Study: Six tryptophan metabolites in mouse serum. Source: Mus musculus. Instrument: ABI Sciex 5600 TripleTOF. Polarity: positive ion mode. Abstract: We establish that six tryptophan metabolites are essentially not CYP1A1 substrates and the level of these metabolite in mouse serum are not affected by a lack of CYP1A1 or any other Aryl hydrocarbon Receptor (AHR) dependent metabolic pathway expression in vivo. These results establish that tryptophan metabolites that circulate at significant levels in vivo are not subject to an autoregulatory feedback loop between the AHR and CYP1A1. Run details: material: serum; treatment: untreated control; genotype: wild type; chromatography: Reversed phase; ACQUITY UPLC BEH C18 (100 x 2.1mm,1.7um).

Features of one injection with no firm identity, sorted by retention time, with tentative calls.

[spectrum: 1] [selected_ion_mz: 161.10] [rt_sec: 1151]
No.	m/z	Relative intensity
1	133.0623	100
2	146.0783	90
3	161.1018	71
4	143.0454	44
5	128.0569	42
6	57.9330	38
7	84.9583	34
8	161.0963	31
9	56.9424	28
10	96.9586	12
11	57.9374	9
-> Likely inorganic or metal-containing ion. This scan alone may not settle the call.

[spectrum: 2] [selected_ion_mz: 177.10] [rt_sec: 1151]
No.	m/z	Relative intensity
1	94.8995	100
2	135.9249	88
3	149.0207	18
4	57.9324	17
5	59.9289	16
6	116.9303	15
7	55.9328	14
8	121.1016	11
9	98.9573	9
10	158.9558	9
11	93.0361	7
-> Likely inorganic or metal-containing ion. This scan alone may not settle the call.

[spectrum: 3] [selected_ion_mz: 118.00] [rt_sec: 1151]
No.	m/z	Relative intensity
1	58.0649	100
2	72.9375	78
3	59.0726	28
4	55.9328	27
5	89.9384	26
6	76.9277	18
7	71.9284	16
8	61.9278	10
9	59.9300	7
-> Likely inorganic or metal-containing ion.

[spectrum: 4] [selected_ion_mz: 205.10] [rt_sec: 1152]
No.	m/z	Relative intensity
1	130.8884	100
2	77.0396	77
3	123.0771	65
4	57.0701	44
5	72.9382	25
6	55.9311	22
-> Likely inorganic or metal-containing ion. This scan alone may not settle the call.

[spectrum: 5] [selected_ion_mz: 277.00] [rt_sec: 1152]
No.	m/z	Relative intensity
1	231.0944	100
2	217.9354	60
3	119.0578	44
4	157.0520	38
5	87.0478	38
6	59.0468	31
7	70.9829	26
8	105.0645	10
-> Likely inorganic or metal-containing ion. This scan alone may not settle the call.

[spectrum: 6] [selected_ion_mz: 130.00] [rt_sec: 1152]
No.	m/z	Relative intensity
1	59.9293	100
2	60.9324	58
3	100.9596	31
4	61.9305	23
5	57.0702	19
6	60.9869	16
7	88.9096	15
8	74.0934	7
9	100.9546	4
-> Likely inorganic or metal-containing ion. This scan alone may not settle the call.

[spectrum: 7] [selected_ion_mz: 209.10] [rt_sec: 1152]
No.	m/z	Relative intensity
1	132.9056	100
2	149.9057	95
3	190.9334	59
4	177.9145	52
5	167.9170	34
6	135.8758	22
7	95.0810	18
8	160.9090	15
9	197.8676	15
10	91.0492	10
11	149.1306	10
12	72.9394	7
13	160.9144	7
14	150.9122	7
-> Likely inorganic or metal-containing ion.

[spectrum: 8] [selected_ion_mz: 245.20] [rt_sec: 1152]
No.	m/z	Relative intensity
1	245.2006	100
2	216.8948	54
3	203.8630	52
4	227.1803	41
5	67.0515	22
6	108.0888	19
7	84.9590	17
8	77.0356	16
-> Likely inorganic or metal-containing ion. This scan alone may not settle the call.

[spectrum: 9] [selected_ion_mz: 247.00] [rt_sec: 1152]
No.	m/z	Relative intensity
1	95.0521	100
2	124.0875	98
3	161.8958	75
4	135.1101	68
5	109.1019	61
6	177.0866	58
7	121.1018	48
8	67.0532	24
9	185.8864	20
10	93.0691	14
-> Likely inorganic or metal-containing ion. This scan alone may not settle the call.

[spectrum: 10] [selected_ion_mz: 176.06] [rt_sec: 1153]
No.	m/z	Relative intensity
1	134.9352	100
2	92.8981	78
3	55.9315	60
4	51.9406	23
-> Likely inorganic or metal-containing ion. This scan alone may not settle the call.

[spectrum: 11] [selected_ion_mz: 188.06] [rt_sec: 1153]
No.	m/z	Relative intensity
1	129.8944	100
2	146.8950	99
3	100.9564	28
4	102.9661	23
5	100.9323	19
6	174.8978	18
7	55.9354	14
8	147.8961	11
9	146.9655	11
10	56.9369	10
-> Likely inorganic or metal-containing ion.

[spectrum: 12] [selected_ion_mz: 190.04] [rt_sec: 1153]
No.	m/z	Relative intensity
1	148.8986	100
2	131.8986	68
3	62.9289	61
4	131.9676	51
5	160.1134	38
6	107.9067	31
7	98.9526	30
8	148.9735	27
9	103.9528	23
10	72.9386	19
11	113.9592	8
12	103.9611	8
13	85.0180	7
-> Likely inorganic or metal-containing ion. This scan alone may not settle the call.

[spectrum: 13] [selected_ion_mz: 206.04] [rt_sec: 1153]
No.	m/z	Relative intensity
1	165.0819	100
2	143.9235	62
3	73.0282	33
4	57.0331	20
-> Likely inorganic or metal-containing ion. This scan alone may not settle the call.

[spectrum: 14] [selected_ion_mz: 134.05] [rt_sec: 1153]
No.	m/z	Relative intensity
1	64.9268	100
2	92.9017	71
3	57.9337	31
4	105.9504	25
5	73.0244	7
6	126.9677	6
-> Likely inorganic or metal-containing ion.

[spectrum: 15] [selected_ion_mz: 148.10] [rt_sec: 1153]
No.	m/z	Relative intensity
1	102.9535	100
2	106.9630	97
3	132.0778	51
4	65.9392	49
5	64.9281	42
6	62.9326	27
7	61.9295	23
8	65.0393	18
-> Likely inorganic or metal-containing ion.

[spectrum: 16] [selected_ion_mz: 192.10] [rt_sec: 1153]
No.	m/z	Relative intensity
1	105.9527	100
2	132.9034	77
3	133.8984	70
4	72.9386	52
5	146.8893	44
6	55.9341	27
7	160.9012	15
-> Likely inorganic or metal-containing ion. This scan alone may not settle the call.

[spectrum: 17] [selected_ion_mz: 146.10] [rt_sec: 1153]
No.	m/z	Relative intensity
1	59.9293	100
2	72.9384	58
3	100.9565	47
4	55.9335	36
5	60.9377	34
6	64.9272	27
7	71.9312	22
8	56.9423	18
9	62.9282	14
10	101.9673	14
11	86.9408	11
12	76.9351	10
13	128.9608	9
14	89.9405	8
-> Likely inorganic or metal-containing ion.

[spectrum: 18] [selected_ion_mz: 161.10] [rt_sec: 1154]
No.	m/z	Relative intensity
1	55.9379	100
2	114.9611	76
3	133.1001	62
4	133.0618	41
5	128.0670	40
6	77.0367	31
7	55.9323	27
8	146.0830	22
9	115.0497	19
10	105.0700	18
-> Likely inorganic or metal-containing ion. This scan alone may not settle the call. The spectrum may be mixed.

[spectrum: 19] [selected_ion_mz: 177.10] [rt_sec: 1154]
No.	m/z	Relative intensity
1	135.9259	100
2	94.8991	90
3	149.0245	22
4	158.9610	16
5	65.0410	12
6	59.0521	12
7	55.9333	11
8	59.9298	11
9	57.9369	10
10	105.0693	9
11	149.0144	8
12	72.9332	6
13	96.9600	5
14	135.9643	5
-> Likely inorganic or metal-containing ion. This scan alone may not settle the call.

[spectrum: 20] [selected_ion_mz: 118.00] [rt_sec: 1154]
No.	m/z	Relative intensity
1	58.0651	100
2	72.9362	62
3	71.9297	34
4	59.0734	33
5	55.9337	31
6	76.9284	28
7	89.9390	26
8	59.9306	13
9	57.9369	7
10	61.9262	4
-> Likely inorganic or metal-containing ion.

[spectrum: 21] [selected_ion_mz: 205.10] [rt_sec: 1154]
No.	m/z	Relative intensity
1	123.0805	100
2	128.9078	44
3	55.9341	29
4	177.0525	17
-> Likely inorganic or metal-containing ion. This scan alone may not settle the call.

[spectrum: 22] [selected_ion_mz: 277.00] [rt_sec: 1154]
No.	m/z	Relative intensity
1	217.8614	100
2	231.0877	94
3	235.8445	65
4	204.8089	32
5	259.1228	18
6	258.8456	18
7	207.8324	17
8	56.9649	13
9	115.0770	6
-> Likely inorganic or metal-containing ion. This scan alone may not settle the call.

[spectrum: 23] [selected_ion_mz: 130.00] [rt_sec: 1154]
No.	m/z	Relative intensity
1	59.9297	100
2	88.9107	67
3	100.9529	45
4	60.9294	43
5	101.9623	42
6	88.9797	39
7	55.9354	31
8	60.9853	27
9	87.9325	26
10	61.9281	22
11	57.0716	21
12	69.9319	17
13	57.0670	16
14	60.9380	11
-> Likely inorganic or metal-containing ion.

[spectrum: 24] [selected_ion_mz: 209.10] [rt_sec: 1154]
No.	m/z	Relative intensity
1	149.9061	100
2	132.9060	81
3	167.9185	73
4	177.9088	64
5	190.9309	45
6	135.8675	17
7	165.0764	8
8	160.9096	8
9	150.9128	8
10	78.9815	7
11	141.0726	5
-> Likely inorganic or metal-containing ion.

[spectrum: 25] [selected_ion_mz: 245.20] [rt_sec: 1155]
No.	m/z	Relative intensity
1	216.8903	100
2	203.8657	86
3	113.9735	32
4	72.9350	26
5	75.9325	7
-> Likely inorganic or metal-containing ion. This scan alone may not settle the call.

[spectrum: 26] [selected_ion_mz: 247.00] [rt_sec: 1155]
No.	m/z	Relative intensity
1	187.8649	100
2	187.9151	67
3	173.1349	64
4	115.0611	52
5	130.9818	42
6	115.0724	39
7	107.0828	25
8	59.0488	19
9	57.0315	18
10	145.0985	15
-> Likely inorganic or metal-containing ion. This scan alone may not settle the call.

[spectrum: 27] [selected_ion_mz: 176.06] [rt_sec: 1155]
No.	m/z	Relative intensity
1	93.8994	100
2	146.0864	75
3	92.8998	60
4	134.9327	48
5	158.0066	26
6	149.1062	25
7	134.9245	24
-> Likely inorganic or metal-containing ion.

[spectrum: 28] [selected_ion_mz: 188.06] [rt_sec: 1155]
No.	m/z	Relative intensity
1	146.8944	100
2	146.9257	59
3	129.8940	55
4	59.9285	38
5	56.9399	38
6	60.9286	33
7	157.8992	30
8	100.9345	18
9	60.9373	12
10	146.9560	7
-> Likely inorganic or metal-containing ion. This scan alone may not settle the call.

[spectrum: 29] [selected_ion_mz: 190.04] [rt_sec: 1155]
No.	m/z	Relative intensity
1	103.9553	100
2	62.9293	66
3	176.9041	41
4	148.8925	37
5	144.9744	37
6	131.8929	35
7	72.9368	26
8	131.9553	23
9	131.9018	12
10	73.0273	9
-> Likely inorganic or metal-containing ion. This scan alone may not settle the call.
